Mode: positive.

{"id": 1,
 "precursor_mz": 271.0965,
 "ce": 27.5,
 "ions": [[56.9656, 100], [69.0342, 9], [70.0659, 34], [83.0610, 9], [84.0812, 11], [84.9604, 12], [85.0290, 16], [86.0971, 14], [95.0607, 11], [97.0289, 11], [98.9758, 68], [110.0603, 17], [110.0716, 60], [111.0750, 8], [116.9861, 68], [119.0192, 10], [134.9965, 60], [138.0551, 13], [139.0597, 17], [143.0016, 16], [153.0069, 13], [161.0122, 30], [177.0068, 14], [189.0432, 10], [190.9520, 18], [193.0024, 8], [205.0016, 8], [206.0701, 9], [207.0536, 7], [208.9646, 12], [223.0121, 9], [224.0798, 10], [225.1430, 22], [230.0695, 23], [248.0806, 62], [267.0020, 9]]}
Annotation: Likely calcium adduct ion: CaC10H19N2O4+.

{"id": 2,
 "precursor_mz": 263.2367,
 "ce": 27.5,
 "ions": [[55.0550, 18, "C4H7+"], [57.0706, 14, "C4H9+"], [65.0394, 4, "C5H5+"], [67.0550, 36, "C5H7+"], [69.0706, 29, "C5H9+"], [79.0547, 16, "C6H7+"], [81.0705, 89, "C6H9+"], [83.0860, 15, "C6H11+"], [91.0546, 15, "C7H7+"], [93.0704, 40, "C7H9+"], [95.0860, 100, "C7H11+"], [97.0649, 5, "C6H9O+"], [97.1016, 10, "C7H13+"], [99.0800, 6, "C6H11O+"], [105.0703, 22, "C8H9+"], [107.0860, 36, "C8H11+"], [109.1015, 54, "C8H13+"], [113.0968, 5, "C7H13O+"], [119.0855, 26, "C9H11+"], [121.1013, 31, "C9H13+"], [123.1170, 37, "C9H15+"], [133.1011, 24, "C10H13+"], [135.1165, 25, "C10H15+"], [137.1325, 25, "C10H17+"], [147.1167, 19, "C11H15+"], [149.1326, 41, "C11H17+"], [151.1471, 6], [161.1320, 17, "C12H17+"], [163.1482, 14, "C12H19+"], [175.1484, 14, "C13H19+ (loss of C5H12O)"], [177.1638, 5, "C13H21+ (loss of C5H10O)"], [189.1638, 28, "C14H21+ (loss of C4H10O)"], [203.1790, 8, "C15H23+ (loss of C3H8O)"], [205.1947, 22, "C15H25+ (loss of C3H6O)"], [245.2263, 56, "C18H29+ (loss of H2O)"], [263.2370, 45, "C18H31O+ (precursor)"]]}
Annotation: The ion is C18H31O+. Class: Fatty Acyls.

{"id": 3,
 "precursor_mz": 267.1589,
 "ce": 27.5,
 "ions": [[53.0394, 4], [55.0186, 3], [55.0550, 7, "C4H7+"], [57.0343, 21, "C3H5O+"], [67.0550, 14, "C5H7+"], [69.0342, 3], [69.0706, 3], [79.0549, 13, "C6H7+"], [81.0341, 100, "C5H5O+"], [81.0705, 14, "C6H9+"], [83.0498, 7, "C5H7O+"], [83.0861, 15, "C6H11+"], [91.0548, 19, "C7H7+"], [93.0704, 9, "C7H9+"], [95.0496, 24, "C6H7O+"], [95.0860, 6, "C7H11+"], [105.0703, 14, "C8H9+"], [107.0496, 4, "C7H7O+"], [107.0857, 3], [109.0651, 3], [111.0806, 7, "C7H11O+"], [119.0858, 13, "C9H11+"], [121.1013, 6, "C9H13+"], [129.0699, 10, "C10H9+"], [131.0856, 8, "C10H11+"], [133.0647, 3], [133.1011, 4, "C10H13+"], [142.0776, 3], [147.0804, 3], [147.1169, 7, "C11H15+"], [149.0960, 5, "C10H13O+"], [157.1013, 8, "C12H13+"], [175.1117, 9, "C12H15O+ (loss of C3H8O3)"], [193.1222, 21, "C12H17O2+ (loss of C3H6O2)"], [211.1324, 3], [267.1588, 46, "C15H23O4+ (precursor)"]]}
Annotation: Ion C15H23O4+, likely [M+H]+ of C15H22O4; structure open.
Candidates for C15H22O4 [M+H]+, with the chance of each: 14% O=C(CCCCCCCc1ccco1)OCC1CO1 (in silico); 86% something else

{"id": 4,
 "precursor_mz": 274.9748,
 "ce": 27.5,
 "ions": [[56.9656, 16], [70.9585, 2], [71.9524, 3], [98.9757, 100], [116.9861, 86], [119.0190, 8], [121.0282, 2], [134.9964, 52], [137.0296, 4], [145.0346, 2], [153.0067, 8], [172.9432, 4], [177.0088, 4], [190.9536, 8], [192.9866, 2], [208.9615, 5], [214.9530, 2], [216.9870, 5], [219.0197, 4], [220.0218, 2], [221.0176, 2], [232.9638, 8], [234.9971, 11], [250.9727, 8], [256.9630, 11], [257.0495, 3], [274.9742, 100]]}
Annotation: Likely inorganic or metal-containing ion.

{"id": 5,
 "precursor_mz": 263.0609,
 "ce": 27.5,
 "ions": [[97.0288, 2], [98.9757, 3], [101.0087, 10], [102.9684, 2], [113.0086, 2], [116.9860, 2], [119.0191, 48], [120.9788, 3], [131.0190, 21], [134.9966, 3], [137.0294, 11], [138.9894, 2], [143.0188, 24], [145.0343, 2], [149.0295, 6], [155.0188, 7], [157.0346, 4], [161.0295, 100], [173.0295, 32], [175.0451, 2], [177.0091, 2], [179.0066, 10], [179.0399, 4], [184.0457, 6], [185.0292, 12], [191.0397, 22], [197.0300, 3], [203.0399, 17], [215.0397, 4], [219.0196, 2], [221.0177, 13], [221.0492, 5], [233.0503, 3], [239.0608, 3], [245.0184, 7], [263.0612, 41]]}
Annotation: Mass differences fit C2H4O2 to 203.0399, C5H8O4 to 131.0190, C6H10O5 to 101.0087. Formula: undetermined. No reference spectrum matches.

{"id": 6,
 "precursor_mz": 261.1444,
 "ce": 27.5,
 "ions": [[56.9656, 25], [69.0706, 2], [70.0659, 2], [74.9760, 3], [84.0450, 11, "C4H6NO+"], [84.0813, 12, "C5H10N+"], [84.9602, 4], [85.0848, 3], [86.0970, 100, "C5H12N+"], [98.9758, 27], [102.0553, 4], [110.9754, 3], [116.9861, 18], [119.0192, 3], [128.9860, 6], [129.1022, 2], [130.0500, 5, "C5H8NO3+"], [134.9965, 10], [140.9858, 3], [143.0015, 7], [146.9963, 5], [148.0603, 17, "C5H10NO4+"], [149.0122, 2], [158.9965, 8], [161.0124, 8], [170.9967, 4], [173.0125, 4], [175.0281, 2], [177.0070, 8], [189.0069, 7], [191.0224, 5], [201.0073, 5], [219.0173, 12], [237.0278, 12], [261.1432, 8, "C11H21N2O5+ (precursor)"]]}
Annotation: [M+H]+ of C11H20N2O5; a weak lead is Leu-Glu, CC(C)CC(N)C(=O)NC(CCC(=O)O)C(=O)O or something close to it. Class: Carboxylic acids and derivatives.

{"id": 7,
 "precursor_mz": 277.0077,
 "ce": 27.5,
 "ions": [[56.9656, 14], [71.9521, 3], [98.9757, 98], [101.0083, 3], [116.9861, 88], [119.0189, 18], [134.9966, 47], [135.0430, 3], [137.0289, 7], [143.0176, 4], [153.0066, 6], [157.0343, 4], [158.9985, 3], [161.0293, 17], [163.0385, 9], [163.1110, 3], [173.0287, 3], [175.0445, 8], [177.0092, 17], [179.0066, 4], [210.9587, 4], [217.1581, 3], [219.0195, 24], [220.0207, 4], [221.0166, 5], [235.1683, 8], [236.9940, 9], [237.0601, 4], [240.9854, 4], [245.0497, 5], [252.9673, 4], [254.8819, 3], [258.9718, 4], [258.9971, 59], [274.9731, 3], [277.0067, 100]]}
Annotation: Likely calcium adduct ion: CaC4H13O11+.

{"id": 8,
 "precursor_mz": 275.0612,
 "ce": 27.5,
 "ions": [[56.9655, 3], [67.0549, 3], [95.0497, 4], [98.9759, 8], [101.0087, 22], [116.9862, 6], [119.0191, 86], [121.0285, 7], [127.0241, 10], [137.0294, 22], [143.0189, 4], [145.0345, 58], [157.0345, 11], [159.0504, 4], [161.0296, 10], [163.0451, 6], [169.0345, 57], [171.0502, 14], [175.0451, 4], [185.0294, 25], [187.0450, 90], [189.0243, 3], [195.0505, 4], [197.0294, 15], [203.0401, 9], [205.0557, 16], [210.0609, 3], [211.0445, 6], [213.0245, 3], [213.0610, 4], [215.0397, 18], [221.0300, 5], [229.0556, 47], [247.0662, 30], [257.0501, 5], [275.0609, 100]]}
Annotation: Mass differences fit CO to 247.0662, CH2O2 to 229.0556, C2H4O2 to 215.0397. Formula: undetermined. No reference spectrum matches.

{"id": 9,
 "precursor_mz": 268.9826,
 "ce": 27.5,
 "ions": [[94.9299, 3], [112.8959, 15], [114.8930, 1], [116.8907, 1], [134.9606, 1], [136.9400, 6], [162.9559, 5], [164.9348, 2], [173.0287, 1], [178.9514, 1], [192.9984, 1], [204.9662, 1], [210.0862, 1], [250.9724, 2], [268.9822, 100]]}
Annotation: Likely inorganic or metal-containing ion.

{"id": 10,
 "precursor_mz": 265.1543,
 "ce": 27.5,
 "ions": [[55.0550, 13, "C4H7+"], [72.0814, 100, "C4H10N+"], [120.0809, 12, "C8H10N+"], [166.0862, 10, "C9H12NO2+ (loss of C5H9NO)"], [265.1548, 2, "C14H21N2O3+ (precursor)"]]}
Annotation: Likely Valylphenylalanine, CC(C)C(N)C(=O)NC(Cc1ccccc1)C(=O)O or a close isomer (C14H20N2O3, [M+H]+). Class: Carboxylic acids and derivatives.
Candidates for C14H20N2O3 [M+H]+, with the chance of each: 77% Valylphenylalanine, CC(C)C(N)C(=O)NC(Cc1ccccc1)C(=O)O; 23% something else

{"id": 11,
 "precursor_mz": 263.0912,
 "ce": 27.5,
 "ions": [[56.0503, 5], [57.0706, 4, "C4H9+"], [67.0551, 5, "C5H7+"], [79.0547, 4, "C6H7+"], [81.0705, 6, "C6H9+"], [88.0763, 17], [89.0794, 5], [91.0548, 18, "C7H7+"], [93.0704, 5, "C7H9+"], [95.0862, 6, "C7H11+"], [105.0701, 12, "C8H9+"], [107.0495, 12, "C7H7O+"], [119.0493, 16, "C8H7O+"], [119.0851, 4, "C9H11+"], [128.0621, 10, "C10H8+•"], [129.0699, 4, "C10H9+"], [133.0648, 10, "C9H9O+"], [133.1013, 12, "C10H13+"], [143.0855, 13, "C11H11+"], [145.0647, 7, "C10H9O+"], [146.0727, 7, "C10H10O+•"], [147.0441, 5, "C9H7O2+"], [147.0808, 5, "C10H11O+"], [161.0961, 54, "C11H13O+"], [171.0803, 8, "C12H11O+ (loss of C2H4O4)"], [175.0758, 5, "C11H11O2+ (loss of C3H4O3)"], [189.0910, 17, "C12H13O2+ (loss of C2H2O3)"], [199.0754, 4, "C13H11O2+ (loss of CH2O2 + H2O)"], [201.0545, 29, "C12H9O3+ (loss of C2H6O2)"], [203.0696, 8, "C12H11O3+ (loss of C2H4O2)"], [207.0651, 4, "C11H11O4+ (loss of C3H4O)"], [215.2198, 26], [217.0858, 30, "C13H13O3+ (loss of CH2O2)"], [230.0569, 19, "C13H10O4+•"], [245.0808, 34, "C14H13O4+ (loss of H2O)"], [263.0913, 100, "C14H15O5+ (precursor)"]]}
Annotation: Ion C14H15O5+, likely [M+H]+ of C14H14O5; structure open.

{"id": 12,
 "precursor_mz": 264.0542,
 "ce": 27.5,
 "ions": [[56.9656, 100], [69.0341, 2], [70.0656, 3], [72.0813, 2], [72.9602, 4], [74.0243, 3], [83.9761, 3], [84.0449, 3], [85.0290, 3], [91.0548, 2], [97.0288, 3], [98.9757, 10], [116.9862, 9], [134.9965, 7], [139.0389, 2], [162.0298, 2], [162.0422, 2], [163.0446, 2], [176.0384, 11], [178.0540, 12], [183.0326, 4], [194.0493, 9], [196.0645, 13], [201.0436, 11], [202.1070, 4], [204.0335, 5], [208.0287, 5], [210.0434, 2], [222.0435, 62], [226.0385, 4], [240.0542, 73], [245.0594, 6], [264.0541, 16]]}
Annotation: Likely calcium adduct ion: CaC11H14NO4+.

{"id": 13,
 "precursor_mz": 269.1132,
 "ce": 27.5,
 "ions": [[56.9656, 16], [60.0452, 66, "C2H6NO+"], [70.0658, 3], [83.0610, 9, "C4H7N2+"], [84.0811, 5, "C5H10N+"], [85.0288, 3], [86.0969, 5, "C5H12N+"], [87.0559, 3], [91.0547, 9, "C7H7+"], [93.0453, 7, "C5H5N2+"], [98.9759, 7], [110.0716, 100], [116.9860, 8], [119.0190, 3], [119.0492, 15, "C8H7O+"], [123.0442, 19, "C7H7O2+"], [134.9962, 5], [136.0619, 11], [136.0755, 66, "C8H10NO+"], [137.0458, 46], [137.0660, 9], [138.0547, 8, "C7H8NO2+"], [138.0661, 3], [147.0432, 8, "C9H7O2+"], [155.9964, 5], [156.0767, 19], [160.0754, 4], [165.0546, 31, "C9H9O3+"], [174.0071, 9], [178.0858, 3], [182.0811, 65, "C9H12NO3+ (loss of C3H5NO2)"], [223.1076, 22, "C11H15N2O3+ (loss of CH2O2)"], [223.1542, 7], [251.1038, 5], [251.1492, 7], [269.1119, 10, "C12H17N2O5+ (precursor)"]]}
Annotation: [M+H]+ of C12H16N2O5; a weak lead is Ser-Tyr, NC(CO)C(=O)NC(Cc1ccc(O)cc1)C(=O)O or something close to it. Class: Carboxylic acids and derivatives.
Candidates for C12H16N2O5 [M+H]+, with the chance of each: 54% Ser-Tyr, NC(CO)C(=O)NC(Cc1ccc(O)cc1)C(=O)O; 46% something else

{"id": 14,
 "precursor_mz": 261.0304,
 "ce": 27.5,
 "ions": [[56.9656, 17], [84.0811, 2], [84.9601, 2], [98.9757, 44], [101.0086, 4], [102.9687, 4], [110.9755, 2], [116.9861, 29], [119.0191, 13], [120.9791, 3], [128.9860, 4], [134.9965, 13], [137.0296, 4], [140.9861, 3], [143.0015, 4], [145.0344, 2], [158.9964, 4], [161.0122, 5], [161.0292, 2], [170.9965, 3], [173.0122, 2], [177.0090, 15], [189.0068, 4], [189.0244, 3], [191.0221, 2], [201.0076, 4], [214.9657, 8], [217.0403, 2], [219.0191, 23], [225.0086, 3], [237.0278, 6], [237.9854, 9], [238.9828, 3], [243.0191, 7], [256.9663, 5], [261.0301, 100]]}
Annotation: Mass differences fit H2O to 243.0191, C2H2O to 219.0191. Formula: undetermined. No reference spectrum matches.

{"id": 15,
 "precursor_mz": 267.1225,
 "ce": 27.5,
 "ions": [[55.0551, 5, "C4H7+"], [57.0343, 9, "C3H5O+"], [67.0550, 9, "C5H7+"], [69.0705, 3], [79.0548, 9, "C6H7+"], [81.0341, 38, "C5H5O+"], [81.0703, 8, "C6H9+"], [83.0861, 5, "C6H11+"], [91.0547, 10, "C7H7+"], [93.0703, 6, "C7H9+"], [95.0496, 9, "C6H7O+"], [95.0861, 4, "C7H11+"], [105.0702, 8, "C8H9+"], [107.0495, 10, "C7H7O+"], [107.0858, 4, "C8H11+"], [109.0649, 3], [111.0808, 3], [119.0858, 8, "C9H11+"], [121.1013, 4, "C9H13+"], [123.0439, 3], [129.0699, 4], [131.0859, 3], [133.0285, 5, "C8H5O2+"], [147.1168, 5, "C11H15+"], [157.1013, 4], [161.0232, 5], [165.0547, 12, "C9H9O3+"], [175.1115, 4, "C12H15O+ (loss of C2H4O4)"], [191.0703, 4], [193.0494, 100, "C10H9O4+ (loss of C4H10O)"], [193.1216, 7, "C12H17O2+ (loss of C2H2O3)"], [211.0599, 34, "C10H11O5+ (loss of C4H8)"], [223.0964, 5, "C12H15O4+ (loss of C2H4O)"], [223.2249, 4], [249.1110, 4], [249.1483, 3]]}
Annotation: Ion C14H19O5+, likely [M+H]+ of C14H18O5; structure open.

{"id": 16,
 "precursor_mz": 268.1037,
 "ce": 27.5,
 "ions": [[136.0617, 100, "C5H6N5+ protonated adenine"], [268.1040, 6, "C10H14N5O4+ (precursor)"]]}
Annotation: Likely Adenosine, Nc1ncnc2c1ncn2C1OC(CO)C(O)C1O (C10H13N5O4, [M+H]+).
Candidates for C10H13N5O4 [M+H]+, with the chance of each: 84% Adenosine, Nc1ncnc2c1ncn2C1OC(CO)C(O)C1O; 16% something else

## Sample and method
Source given for the study: Cyperus rotundus
Acquired on: Q Exactive
Dataset: Reference metabolome of Cyperus rotundus, several tissues, redundant spectra removed
